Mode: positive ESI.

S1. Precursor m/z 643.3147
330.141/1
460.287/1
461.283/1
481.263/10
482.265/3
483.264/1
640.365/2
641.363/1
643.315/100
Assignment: C26H52NaO16+; most likely C26H52O16 as [M+Na]+. No structure assigned. Elutes at 2.8 min.
Ranked candidates for C26H52O16 [M+Na]+: OCCOCCOCCOCCOCCOCCOCCOCCOCCOCCOC1OC(CO)C(O)C(O)C1O (in silico) 0.16; OCCOCCOCCOCCOCCOCCOCCOCCOCCOCCOCC1OC(O)C(O)C(O)C1O 0.05; something else 0.79

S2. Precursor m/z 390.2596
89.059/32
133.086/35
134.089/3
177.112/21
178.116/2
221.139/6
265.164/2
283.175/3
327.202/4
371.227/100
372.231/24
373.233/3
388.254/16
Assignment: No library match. No formula scored well. Low-mass fragments fit 89.059 C4H9O2+. Often a marker: 89.059 (polyethylene glycol unit); isomers are possible. Elutes at 2.8 min.

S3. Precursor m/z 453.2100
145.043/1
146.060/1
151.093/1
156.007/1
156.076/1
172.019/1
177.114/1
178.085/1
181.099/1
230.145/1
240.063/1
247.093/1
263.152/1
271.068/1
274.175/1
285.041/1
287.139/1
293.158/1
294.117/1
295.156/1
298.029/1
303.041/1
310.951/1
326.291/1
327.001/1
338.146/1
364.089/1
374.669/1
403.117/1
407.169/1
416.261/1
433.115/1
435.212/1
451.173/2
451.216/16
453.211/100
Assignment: Tentative composition C24H31F2O6+. A better scan would help confirm this. Elutes at 2.8 min.

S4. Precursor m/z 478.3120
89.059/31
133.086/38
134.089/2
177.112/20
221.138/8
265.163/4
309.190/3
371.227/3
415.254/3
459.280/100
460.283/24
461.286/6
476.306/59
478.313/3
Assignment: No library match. No formula scored well. Low-mass fragments fit 89.059 C4H9O2+. Often a marker: 89.059 (polyethylene glycol unit); isomers are possible. Elutes at 2.9 min.

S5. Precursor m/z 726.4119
87.044/4 = C4H7O2+
89.060/18 = C4H9O2+
90.062/1
131.073/1
133.086/23
134.088/2
135.098/1
175.095/2
177.112/13
178.115/1
221.138/2
223.152/1
265.165/2 = C12H25O6+
371.231/1
503.310/1
547.332/46 = C24H51O13+
548.338/14
549.342/4
569.315/8
613.342/1
707.306/2
726.411/100 = precursor
Assignment: C30H64NO18+; most likely C30H60O18 as [M+NH4]+. No structure assigned. Class: Organooxygen compounds. Elutes at 3.0 min.
Ranked candidates for C30H60O18 [M+NH4]+: OCCOCCOCCOCCOCCOCCOCCOCCOCCOCCOCCOCCOC1OC(CO)C(O)C(O)C1O (in silico) 0.22; something else 0.78

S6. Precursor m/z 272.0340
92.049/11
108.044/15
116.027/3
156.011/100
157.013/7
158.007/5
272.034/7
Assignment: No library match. Ranked ion formulas (unconfirmed): C9H10N3O5S+ 0.49. Low-mass fragments fit 108.044 C6H6NO+, 92.049 C6H6N+. Elutes at 2.8 min.

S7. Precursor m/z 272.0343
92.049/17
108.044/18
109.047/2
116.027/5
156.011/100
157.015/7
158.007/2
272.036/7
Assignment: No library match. Ranked ion formulas (unconfirmed): C9H10N3O5S+ 0.41. Low-mass fragments fit 108.044 C6H6NO+, 92.049 C6H6N+. Elutes at 2.8 min.

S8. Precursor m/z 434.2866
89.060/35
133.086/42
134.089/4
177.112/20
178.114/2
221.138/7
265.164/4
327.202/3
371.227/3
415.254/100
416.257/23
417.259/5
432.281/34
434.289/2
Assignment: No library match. No formula scored well. Low-mass fragments fit 89.060 C4H9O2+. Often a marker: 89.060 (polyethylene glycol unit); isomers are possible. Elutes at 2.8 min.

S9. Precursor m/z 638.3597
89.059/25 = C4H9O2+
133.086/34
134.090/4
177.112/16
178.114/2
221.135/6
265.167/3
271.025/3
371.236/2
459.280/100 = C20H43O11+
460.283/20
481.263/27
619.250/3
638.360/77 = precursor
Assignment: C26H56NO16+; most likely C26H52O16 as [M+NH4]+. No structure assigned. Another ion of the same compound would help confirm this. Elutes at 2.8 min.

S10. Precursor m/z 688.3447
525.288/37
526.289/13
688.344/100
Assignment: Tentative composition C28H56NaO17+. What was isolated is the M+1 isotope of that ion. Elutes at 2.9 min.

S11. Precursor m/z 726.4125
87.046/2
89.060/16 = C4H9O2+
91.074/1
131.073/1
133.086/32
134.090/2
175.099/2
177.112/11
178.114/1
265.166/2
327.197/1
459.279/1
547.334/55 = C24H51O13+
548.333/8
549.336/2
569.313/7
726.413/100 = precursor
Assignment: C30H64NO18+; most likely C30H60O18 as [M+NH4]+. No structure assigned. Class: Organooxygen compounds. Elutes at 3.0 min.
Ranked candidates for C30H60O18 [M+NH4]+: OCCOCCOCCOCCOCCOCCOCCOCCOCCOCCOCCOCCOC1OC(CO)C(O)C(O)C1O (in silico) 0.22; something else 0.78

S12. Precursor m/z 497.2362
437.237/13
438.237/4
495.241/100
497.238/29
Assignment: Tentative composition C20H42KO11+. Another ion of the same compound would help confirm this. Some main peaks are unassigned, so the spectrum may be mixed. Elutes at 3.0 min.

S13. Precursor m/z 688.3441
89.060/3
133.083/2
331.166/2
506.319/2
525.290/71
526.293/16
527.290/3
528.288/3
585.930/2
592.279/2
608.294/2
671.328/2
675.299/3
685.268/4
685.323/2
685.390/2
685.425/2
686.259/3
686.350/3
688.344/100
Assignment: Tentative composition C28H56NaO17+. What was isolated is the M+1 isotope of that ion. Elutes at 2.9 min.

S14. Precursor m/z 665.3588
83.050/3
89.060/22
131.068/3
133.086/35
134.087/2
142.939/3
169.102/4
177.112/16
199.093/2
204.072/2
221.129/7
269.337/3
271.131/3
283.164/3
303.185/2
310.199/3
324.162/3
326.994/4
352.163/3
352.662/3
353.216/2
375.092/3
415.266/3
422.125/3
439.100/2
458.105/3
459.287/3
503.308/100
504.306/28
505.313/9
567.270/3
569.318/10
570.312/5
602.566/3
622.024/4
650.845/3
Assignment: C28H57O17+; most likely C28H56O17 as [M+H]+. No structure assigned. Elutes at 2.9 min.

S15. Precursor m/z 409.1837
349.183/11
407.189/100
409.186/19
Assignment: Tentative composition C16H34KO9+. Another ion of the same compound would help confirm this. Some main peaks are unassigned, so the spectrum may be mixed. Elutes at 2.8 min.

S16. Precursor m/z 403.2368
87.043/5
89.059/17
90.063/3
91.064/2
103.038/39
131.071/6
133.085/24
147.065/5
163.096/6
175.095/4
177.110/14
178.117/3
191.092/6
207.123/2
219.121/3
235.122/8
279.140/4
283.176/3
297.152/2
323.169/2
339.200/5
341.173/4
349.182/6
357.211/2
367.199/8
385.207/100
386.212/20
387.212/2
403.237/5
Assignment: Likely magnesium adduct ion: MgC14H36N4O6Na+. Elutes at 2.8 min.

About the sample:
Sample origin: Homo sapiens
MS platform: maXis
Study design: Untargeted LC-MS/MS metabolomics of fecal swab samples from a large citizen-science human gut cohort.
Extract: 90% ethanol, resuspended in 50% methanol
Clinical group: unhealthy (not otherwise specified)
Material: feces
Title: AmericanGut3K dataset
MassIVE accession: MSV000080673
